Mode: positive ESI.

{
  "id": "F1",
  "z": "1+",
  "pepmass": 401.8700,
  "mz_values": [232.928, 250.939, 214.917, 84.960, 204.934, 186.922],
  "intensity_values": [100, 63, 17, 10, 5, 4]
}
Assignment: Reads as inorganic or metal-containing ion. Elutes at 475 s.

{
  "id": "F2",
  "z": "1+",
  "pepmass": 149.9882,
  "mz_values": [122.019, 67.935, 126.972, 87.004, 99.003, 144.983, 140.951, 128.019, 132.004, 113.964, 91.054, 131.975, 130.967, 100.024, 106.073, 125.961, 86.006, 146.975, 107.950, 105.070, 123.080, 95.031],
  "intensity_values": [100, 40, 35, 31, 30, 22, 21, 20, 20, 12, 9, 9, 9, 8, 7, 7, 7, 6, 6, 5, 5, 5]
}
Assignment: Reads as inorganic or metal-containing ion. This scan alone may not settle the call. Elutes at 475 s.

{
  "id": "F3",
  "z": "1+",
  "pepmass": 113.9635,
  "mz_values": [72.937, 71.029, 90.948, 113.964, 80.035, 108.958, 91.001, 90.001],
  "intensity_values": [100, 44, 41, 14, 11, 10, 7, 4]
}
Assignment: Likely iron adduct ion: FeC2H4NO+. Elutes at 476 s.

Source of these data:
Sample origin: Homo sapiens
Instrument: Q Exactive
Method: C18 positive ESI, Q Exactive
Clinical group: healthy
Extract: ethanol-water (9:1)
Material: anal region
Dataset: Amerindians UrbanizationGradient
Keywords: feces, urine, skin, urban
Accession: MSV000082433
